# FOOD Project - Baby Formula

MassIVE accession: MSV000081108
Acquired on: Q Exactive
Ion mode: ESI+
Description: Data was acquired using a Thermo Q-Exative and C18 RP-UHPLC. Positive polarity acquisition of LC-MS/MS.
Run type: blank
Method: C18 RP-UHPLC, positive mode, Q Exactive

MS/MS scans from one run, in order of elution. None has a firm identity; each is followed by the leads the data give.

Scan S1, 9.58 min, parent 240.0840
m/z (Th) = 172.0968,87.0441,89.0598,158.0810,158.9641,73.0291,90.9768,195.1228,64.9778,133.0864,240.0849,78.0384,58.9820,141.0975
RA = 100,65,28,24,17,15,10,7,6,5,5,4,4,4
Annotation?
Tentative composition C9H15NNaO5+. Another ion of the same compound would help confirm this. Confidence 0.82.
Peaks: 73.0291 = C3H5O2+; 87.0441 = C4H7O2+; 89.0598 = C4H9O2+; 133.0864 = C6H13O3+; 158.0810 = C7H12NO3+ (C2H3NaO2 lost); 172.0968 = C8H14NO3+ (CHNaO2 lost); 240.0849 = precursor

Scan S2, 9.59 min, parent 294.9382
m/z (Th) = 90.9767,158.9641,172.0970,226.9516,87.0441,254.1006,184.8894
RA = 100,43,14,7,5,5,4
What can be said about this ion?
Likely inorganic or metal-containing ion. Confidence 0.80.

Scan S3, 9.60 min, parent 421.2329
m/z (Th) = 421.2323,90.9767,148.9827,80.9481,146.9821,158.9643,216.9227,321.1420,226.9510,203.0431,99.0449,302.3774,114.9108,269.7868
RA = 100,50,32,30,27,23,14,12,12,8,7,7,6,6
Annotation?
The ion is C18H39NaO7P+. Much of the strong signal is not assigned to this ion.

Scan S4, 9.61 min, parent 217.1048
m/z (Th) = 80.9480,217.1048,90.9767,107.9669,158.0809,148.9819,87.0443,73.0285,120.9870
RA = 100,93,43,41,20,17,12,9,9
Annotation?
No confident formula. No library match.

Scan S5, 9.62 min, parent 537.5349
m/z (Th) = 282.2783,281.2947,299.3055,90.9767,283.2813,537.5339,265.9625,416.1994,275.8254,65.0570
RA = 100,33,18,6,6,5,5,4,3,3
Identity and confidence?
[M+H]+ of C34H68N2O2; a weak lead is N-[2-(hexadecanoylamino)ethyl]hexadecanamide, CCCCCCCCCCCCCCCC(=O)NCCNC(=O)CCCCCCCCCCCCCCC or something close to it. Likely class: Fatty Acyls. Confidence 0.50.
Candidates for C34H68N2O2 [M+H]+, with the chance of each: 0.39 N-[2-(hexadecanoylamino)ethyl]hexadecanamide, CCCCCCCCCCCCCCCC(=O)NCCNC(=O)CCCCCCCCCCCCCCC; 0.61 other
Peaks: 281.2947 = C18H37N2+; 282.2783 = C18H36NO+; 299.3055 = C18H39N2O+; 537.5339 = precursor

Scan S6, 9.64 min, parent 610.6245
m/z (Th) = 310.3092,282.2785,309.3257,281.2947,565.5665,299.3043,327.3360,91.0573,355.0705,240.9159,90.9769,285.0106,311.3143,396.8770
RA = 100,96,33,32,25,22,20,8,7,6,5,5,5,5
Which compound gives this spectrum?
Losses from the precursor: C2H7N to 565.5665. Ranked ion formulas (unconfirmed): C38H80N3O2+ (score 0.57, explains 68%). Top candidate: [M+H]+ of C38H79N3O2. Assuming C38H80N3O2+: main product ions: 565.5665 C36H73N2O2+, 327.3360 C20H43N2O+, 310.3092 C20H40NO+, 309.3257 C20H41N2+, 299.3043 C18H39N2O+, 282.2785 C18H36NO+, 281.2947 C18H37N2+. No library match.

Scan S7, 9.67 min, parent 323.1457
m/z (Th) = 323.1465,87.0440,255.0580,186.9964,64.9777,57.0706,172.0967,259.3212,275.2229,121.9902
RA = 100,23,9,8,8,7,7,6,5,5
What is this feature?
No confident formula. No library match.

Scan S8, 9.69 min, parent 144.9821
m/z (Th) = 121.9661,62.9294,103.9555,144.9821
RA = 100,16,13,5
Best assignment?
Likely inorganic or metal-containing ion. Confidence 0.80.
